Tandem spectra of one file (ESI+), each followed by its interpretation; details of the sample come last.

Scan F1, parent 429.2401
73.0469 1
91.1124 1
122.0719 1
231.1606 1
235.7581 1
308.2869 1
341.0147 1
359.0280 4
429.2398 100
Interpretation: Reads as siloxane background ion. A better scan would help confirm this. Observed at 22.0 min. Energy setting: 21.

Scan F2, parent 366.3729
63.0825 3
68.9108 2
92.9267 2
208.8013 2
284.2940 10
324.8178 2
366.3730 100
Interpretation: Ion formula probably C24H48NO+. Observed at 22.1 min. Energy setting: 21.

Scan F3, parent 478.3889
69.8857 3
71.0856 7 C5H11+
88.1120 100 C5H14N+
105.0530 3
316.8978 3
366.4521 3
478.3892 11 C29H52NO4+ (precursor)
Interpretation: Ion formula probably C29H52NO4+. Class: Steroids and steroid derivatives. Observed at 22.0 min. Energy setting: 21.

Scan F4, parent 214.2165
60.0625 2
108.0041 2
154.1590 30 C10H20N+
154.9928 1
158.0269 6
200.9018 2
214.2166 100 C13H28NO+ (precursor)
Interpretation: Ion formula probably C13H28NO+. Observed at 22.0 min. Energy setting: 21.

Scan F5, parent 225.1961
51.8945 1
53.9285 1
60.8855 1
100.1120 6 C6H14N+
102.1276 4 C6H16N+
110.9490 1
127.0687 1
225.1961 100 C13H25N2O+ (precursor)
Interpretation: [M+H]+ of C13H24N2O; best candidate, uncertain: Dicyclohexylurea, O=C(NC1CCCCC1)NC1CCCCC1. Observed at 22.0 min. Energy setting: 21.
Possible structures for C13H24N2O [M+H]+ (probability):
- 0.52 Dicyclohexylurea, O=C(NC1CCCCC1)NC1CCCCC1
- 0.48 not listed

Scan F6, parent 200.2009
74.0964 1
140.1433 31 C9H18N+
200.2008 100 C12H26NO+ (precursor)
Interpretation: Ion C12H26NO+, likely [M+H]+ of C12H25NO; structure open. Observed at 22.0 min. Energy setting: 21.

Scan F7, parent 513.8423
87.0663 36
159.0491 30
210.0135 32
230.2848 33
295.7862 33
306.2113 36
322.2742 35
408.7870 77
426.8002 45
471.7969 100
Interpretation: Reads as inorganic or metal-containing ion. A better scan would help confirm this. Observed at 22.0 min. Energy setting: 21.

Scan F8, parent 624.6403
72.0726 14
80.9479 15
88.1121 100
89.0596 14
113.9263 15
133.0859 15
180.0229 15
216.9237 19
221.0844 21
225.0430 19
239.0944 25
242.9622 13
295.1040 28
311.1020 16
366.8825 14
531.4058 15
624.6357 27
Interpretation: No annotation. The spectrum may be mixed. Observed at 22.0 min. Energy setting: 21.

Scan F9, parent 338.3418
62.0519 1
103.0579 1
156.1826 1
206.1950 1
256.2631 7 C16H34NO+
321.3160 2 C22H41O+
338.3418 100 C22H44NO+ (precursor)
Interpretation: Ion formula probably C22H44NO+. Observed at 22.0 min. Energy setting: 21.
Possible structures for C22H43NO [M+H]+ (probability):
- 0.20 N-cyclohexylhexadecanamide, CCCCCCCCCCCCCCCC(=O)NC1CCCCC1
- 0.80 not listed

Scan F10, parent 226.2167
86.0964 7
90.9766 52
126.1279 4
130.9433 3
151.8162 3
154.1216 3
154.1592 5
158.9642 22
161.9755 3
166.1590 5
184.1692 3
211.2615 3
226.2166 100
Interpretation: Ion formula probably C14H28NO+. A better scan would help confirm this. Observed at 22.0 min. Energy setting: 21.

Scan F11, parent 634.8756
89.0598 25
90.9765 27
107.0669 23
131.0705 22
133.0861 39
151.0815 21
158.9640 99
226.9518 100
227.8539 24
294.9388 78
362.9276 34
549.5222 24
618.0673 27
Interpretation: Reads as inorganic or metal-containing ion. Observed at 22.0 min. Energy setting: 21.

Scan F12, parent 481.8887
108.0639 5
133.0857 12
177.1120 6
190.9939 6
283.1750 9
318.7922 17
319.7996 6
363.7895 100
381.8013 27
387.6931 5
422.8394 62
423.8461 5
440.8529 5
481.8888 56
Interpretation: Reads as inorganic or metal-containing ion. The spectrum may be mixed. Observed at 22.0 min. Energy setting: 21.

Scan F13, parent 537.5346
75.0788 6
102.1276 8 C6H16N+
141.8734 6
281.2952 21 C18H37N2+
282.2790 44 C18H36NO+
299.3055 42 C18H39N2O+
537.5348 100 C34H69N2O2+ (precursor)
Interpretation: Likely N-[2-(hexadecanoylamino)ethyl]hexadecanamide, CCCCCCCCCCCCCCCC(=O)NCCNC(=O)CCCCCCCCCCCCCCC or a close isomer (C34H68N2O2, [M+H]+). Class: Fatty Acyls. Observed at 22.0 min. Energy setting: 21.
Possible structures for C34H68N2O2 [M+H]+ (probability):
- 0.71 N-[2-(hexadecanoylamino)ethyl]hexadecanamide, CCCCCCCCCCCCCCCC(=O)NCCNC(=O)CCCCCCCCCCCCCCC
- 0.04 2-hexyl-N-[2-(2-hexyldecanoylamino)ethyl]decanamide, CCCCCCCCC(CCCCCC)C(=O)NCCNC(=O)C(CCCCCC)CCCCCCCC
- 0.25 not listed

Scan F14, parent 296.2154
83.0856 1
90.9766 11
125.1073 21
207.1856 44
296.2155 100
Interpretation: Candidate ion formulas, none certain: C16H30N3S+ (score 0.71, explains 63%). If C16H30N3S+: assigned ions: 207.1856 C13H23N2+, 125.1073 C7H13N2+. Observed at 22.0 min. Energy setting: 21.

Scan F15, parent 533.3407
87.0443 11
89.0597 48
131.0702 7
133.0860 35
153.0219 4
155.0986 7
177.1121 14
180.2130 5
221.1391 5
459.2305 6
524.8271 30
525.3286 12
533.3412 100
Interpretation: Unassigned. Observed at 22.0 min. Energy setting: 21.

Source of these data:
Organism or sample type: Homo sapiens; human cytomegalovirus
MS platform: Thermo Orbitrap Exploris 240
Run details: method: positive mode, reversed phase C18; treatment: HCMV infection with vehicle (water); strain: primary human foreskin fibroblasts (HFF); time: 72 hours post infection; material: cultured primary fibroblast cells; dna synthesis inhibtor: H20 Time
Project: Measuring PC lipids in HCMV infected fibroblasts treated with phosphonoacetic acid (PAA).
